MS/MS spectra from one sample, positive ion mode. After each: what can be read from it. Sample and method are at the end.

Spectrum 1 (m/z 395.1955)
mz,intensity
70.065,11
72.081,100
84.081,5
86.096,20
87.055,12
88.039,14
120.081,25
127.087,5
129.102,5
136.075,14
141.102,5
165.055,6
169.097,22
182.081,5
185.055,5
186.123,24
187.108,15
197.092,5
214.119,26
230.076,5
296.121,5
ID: Main product ions: 214.119 C9H16N3O3+, 72.081 C4H10N+. [M+H]+ of C18H26N4O6; a weak lead is Asn-Val-Tyr, CC(C)C(NC(=O)C(N)CC(N)=O)C(=O)NC(Cc1ccc(O)cc1)C(=O)O or something close to it. Confidence 0.51. Retention 68 s.
Ranked candidates for C18H26N4O6 [M+H]+: Asn-Val-Tyr, CC(C)C(NC(=O)C(N)CC(N)=O)C(=O)NC(Cc1ccc(O)cc1)C(=O)O: 0.51; Val-Asn-Tyr, CC(C)C(N)C(=O)NC(CC(N)=O)C(=O)NC(Cc1ccc(O)cc1)C(=O)O: 0.04; none of these: 0.45

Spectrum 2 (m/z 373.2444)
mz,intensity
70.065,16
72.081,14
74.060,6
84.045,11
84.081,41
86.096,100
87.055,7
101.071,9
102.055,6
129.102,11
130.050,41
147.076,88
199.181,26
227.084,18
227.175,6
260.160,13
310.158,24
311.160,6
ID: [M+H]+ of C17H32N4O5; a weak lead is Ile-Ile-Gln, CCC(C)C(N)C(=O)NC(C(=O)NC(CCC(N)=O)C(=O)O)C(C)CC or something close to it. Confidence 0.52. Retention 60 s.
Ranked candidates for C17H32N4O5 [M+H]+: Ile-Ile-Gln, CCC(C)C(N)C(=O)NC(C(=O)NC(CCC(N)=O)C(=O)O)C(C)CC: 0.12; Ile-Leu-Gln, CCC(C)C(N)C(=O)NC(CC(C)C)C(=O)NC(CCC(N)=O)C(=O)O: 0.04; Leu-Leu-Gln, CC(C)CC(N)C(=O)NC(CC(C)C)C(=O)NC(CCC(N)=O)C(=O)O: 0.03; none of these: 0.81

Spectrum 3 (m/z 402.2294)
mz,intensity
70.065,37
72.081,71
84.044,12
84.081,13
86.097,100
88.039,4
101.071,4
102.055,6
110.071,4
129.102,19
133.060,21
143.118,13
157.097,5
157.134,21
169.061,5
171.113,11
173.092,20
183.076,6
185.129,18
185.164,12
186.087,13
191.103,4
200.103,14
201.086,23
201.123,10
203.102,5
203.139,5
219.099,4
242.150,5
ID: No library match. No formula scored well. Small ions: 86.097 C5H12N+, 84.081 C5H10N+, 84.044 C4H6NO+, 72.081 C4H10N+, 70.065 C4H8N+. Retention 64 s.

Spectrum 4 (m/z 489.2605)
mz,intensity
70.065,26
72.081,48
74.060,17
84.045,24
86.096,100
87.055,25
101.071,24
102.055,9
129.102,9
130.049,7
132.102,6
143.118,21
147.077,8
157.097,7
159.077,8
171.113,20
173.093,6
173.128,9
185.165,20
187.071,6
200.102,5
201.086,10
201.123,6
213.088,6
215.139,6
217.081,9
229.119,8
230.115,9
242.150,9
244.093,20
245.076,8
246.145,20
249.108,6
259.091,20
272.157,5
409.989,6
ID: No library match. Tentative formulas, best first: C26H37N2O7+, score 0.08. Small ions: 87.055 C3H7N2O+, 86.096 C5H12N+, 84.045 C4H6NO+, 72.081 C4H10N+, 70.065 C4H8N+. Retention 63 s.

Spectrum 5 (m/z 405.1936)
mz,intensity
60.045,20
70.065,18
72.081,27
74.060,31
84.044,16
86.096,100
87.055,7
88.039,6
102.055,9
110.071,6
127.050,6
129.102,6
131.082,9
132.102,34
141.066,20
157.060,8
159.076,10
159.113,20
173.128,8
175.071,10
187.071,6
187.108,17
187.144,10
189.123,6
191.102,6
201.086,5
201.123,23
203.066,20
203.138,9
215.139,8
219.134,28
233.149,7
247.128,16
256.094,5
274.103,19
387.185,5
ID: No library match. No formula scored well. Small ions: 141.066 C6H9N2O2+, 86.096 C5H12N+, 74.060 C3H8NO+, 72.081 C4H10N+, 60.045 C2H6NO+. Retention 66 s.

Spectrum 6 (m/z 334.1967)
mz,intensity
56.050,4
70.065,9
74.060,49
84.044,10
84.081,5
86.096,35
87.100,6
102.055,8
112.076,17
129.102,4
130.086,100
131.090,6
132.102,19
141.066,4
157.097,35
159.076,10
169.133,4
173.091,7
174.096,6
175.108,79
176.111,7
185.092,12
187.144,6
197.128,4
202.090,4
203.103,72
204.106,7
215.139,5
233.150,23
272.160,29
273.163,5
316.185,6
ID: Main product ions: 203.103 C8H15N2O4+, 175.108 C7H15N2O3+, 130.086 C6H12NO2+. [M+H]+ of C14H27N3O6; a weak lead is Thr-Thr-Leu, CC(C)CC(NC(=O)C(NC(=O)C(N)C(C)O)C(C)O)C(=O)O or something close to it. Confidence 0.51. Retention 67 s.
Ranked candidates for C14H27N3O6 [M+H]+: Thr-Thr-Leu, CC(C)CC(NC(=O)C(NC(=O)C(N)C(C)O)C(C)O)C(=O)O: 0.15; Thr-Thr-Ile, CCC(C)C(NC(=O)C(NC(=O)C(N)C(C)O)C(C)O)C(=O)O: 0.11; none of these: 0.74

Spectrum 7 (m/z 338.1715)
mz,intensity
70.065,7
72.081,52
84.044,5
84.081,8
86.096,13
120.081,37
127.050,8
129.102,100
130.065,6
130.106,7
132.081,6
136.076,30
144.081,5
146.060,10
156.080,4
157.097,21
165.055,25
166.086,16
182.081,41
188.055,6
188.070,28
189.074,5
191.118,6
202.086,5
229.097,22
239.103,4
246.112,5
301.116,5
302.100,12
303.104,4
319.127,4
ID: Fragments: 129.102 C6H13N2O+, 72.081 C4H10N+. [M+H]+ of C16H23N3O5; a weak lead is Val-Gly-Tyr, CC(C)C(N)C(=O)NCC(=O)NC(Cc1ccc(O)cc1)C(=O)O or something close to it. Confidence 0.52. Retention 62 s.
Ranked candidates for C16H23N3O5 [M+H]+: Val-Gly-Tyr, CC(C)C(N)C(=O)NCC(=O)NC(Cc1ccc(O)cc1)C(=O)O: 0.34; Gly-Val-Tyr, CC(C)C(NC(=O)CN)C(=O)NC(Cc1ccc(O)cc1)C(=O)O: 0.08; none of these: 0.58

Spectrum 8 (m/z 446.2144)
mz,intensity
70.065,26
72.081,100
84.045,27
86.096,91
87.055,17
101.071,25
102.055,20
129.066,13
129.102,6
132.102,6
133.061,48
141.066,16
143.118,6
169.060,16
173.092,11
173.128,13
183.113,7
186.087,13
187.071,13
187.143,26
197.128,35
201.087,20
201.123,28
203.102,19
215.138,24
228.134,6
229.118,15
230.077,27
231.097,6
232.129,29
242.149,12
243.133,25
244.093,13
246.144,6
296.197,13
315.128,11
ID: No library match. No formula scored well. Small ions: 101.071 C4H9N2O+, 86.096 C5H12N+, 84.045 C4H6NO+, 72.081 C4H10N+, 70.065 C4H8N+. Retention 67 s.

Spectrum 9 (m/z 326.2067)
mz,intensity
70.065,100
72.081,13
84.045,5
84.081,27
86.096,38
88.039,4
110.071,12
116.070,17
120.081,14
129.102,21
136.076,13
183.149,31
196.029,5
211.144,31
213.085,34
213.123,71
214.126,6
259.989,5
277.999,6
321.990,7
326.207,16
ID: [M+H]+ of C16H27N3O4; a weak lead is Ile-Pro-Pro, CCC(C)C(N)C(=O)N1CCCC1C(=O)N1CCCC1C(=O)O or something close to it. Confidence 0.54. Retention 61 s.
Ranked candidates for C16H27N3O4 [M+H]+: Ile-Pro-Pro, CCC(C)C(N)C(=O)N1CCCC1C(=O)N1CCCC1C(=O)O: 0.54; Leu-Pro-Pro, CC(C)CC(N)C(=O)N1CCCC1C(=O)N1CCCC1C(=O)O: 0.13; none of these: 0.33

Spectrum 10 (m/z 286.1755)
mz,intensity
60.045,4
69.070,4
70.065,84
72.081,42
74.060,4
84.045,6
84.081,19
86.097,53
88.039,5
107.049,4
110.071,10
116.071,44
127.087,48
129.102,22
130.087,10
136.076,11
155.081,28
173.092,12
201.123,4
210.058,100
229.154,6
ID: Fragment formulas: 127.087 C6H11N2O+, 86.097 C5H12N+, 70.065 C4H8N+. Ion C13H24N3O4+, likely [M+H]+ of C13H23N3O4; structure open. Confidence 0.94. Retention 66 s.
Ranked candidates for C13H23N3O4 [M+H]+: Gly-Pro-Ile, CCC(C)C(NC(=O)C1CCCN1C(=O)CN)C(=O)O: 0.15; Gly-Pro-Leu, CC(C)CC(NC(=O)C1CCCN1C(=O)CN)C(=O)O: 0.10; none of these: 0.75

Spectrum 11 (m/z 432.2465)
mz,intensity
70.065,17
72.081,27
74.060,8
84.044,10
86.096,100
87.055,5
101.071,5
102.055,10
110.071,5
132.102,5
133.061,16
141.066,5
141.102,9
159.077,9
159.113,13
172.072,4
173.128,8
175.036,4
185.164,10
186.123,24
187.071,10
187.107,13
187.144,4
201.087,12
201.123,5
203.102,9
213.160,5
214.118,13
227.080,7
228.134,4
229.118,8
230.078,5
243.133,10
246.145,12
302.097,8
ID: Ion C18H34N5O7+, likely [M+H]+ of C18H33N5O7; structure open. This scan alone may not settle the call. Confidence 0.78. Retention 62 s.
Ranked candidates for C18H33N5O7 [M+H]+: CC(C)CC(NC(=O)C(N)CCC(N)=O)C(=O)NC(C)C(=O)NC(C(=O)O)C(C)O (in silico): 0.10; CCC(C)C(NC(=O)C(N)CCC(N)=O)C(=O)NC(C)C(=O)NC(C(=O)O)C(C)O (in silico): 0.03; none of these: 0.87

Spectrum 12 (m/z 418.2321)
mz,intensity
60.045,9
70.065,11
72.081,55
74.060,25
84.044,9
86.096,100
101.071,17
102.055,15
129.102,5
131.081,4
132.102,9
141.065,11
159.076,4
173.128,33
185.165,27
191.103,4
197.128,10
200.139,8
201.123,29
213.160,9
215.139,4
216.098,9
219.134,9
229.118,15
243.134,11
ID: Best ion formula, uncertain: C17H32N5O7+. This scan alone may not settle the call. Confidence 0.64. Retention 62 s.

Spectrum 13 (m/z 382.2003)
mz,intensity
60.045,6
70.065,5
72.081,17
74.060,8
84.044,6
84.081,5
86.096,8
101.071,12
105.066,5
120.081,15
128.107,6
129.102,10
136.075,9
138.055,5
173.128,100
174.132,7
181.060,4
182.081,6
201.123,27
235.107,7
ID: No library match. No formula scored well. Small ions: 120.081 C8H10N+, 101.071 C4H9N2O+, 86.096 C5H12N+, 74.060 C3H8NO+, 72.081 C4H10N+. Retention 64 s.

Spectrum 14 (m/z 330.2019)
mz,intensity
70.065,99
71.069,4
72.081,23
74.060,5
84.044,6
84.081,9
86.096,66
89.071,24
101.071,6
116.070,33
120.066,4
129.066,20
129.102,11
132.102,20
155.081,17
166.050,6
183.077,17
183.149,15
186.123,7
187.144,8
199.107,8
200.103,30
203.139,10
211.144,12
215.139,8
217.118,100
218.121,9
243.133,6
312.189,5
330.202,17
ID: Fragment formulas: 217.118 C9H17N2O4+, 200.103 C8H14N3O3+, 116.070 C5H10NO2+, 89.071 C3H9N2O+, 86.096 C5H12N+, 70.065 C4H8N+. [M+H]+ of C15H27N3O5; a weak lead is Ile-Thr-Pro, CCC(C)C(N)C(=O)NC(C(=O)N1CCCC1C(=O)O)C(C)O or something close to it. Confidence 0.51. Retention 59 s.
Ranked candidates for C15H27N3O5 [M+H]+: Ile-Thr-Pro, CCC(C)C(N)C(=O)NC(C(=O)N1CCCC1C(=O)O)C(C)O: 0.10; Leu-Thr-Pro, CC(C)CC(N)C(=O)NC(C(=O)N1CCCC1C(=O)O)C(C)O: 0.07; none of these: 0.83

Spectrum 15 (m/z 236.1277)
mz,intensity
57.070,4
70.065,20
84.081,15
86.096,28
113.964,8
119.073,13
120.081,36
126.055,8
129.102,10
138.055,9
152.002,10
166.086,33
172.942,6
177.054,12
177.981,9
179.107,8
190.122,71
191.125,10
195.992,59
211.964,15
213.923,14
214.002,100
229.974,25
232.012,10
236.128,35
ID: Assigned ions: 190.122 C12H16NO+, 120.081 C8H10N+. Ion C13H18NO3+, likely [M+H]+ of C13H17NO3; structure open. Confidence 0.86. Retention 66 s.
Ranked candidates for C13H17NO3 [M+H]+: CC(=O)C(C)NC(Cc1ccccc1)C(=O)O (in silico): 0.12; Phe-C4:0, CCCC(=O)NC(Cc1ccccc1)C(=O)O: 0.05; 2-(2-methylpropanoylamino)-3-phenylpropanoic acid, CC(C)C(=O)NC(Cc1ccccc1)C(=O)O: 0.04; none of these: 0.79

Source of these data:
Source: Mus musculus
Mass spectrometer: Q Exactive
Sample metadata: strain: C57BL/6N; method: C18 UHPLC, Q Exactive, positive mode; material: feces
Data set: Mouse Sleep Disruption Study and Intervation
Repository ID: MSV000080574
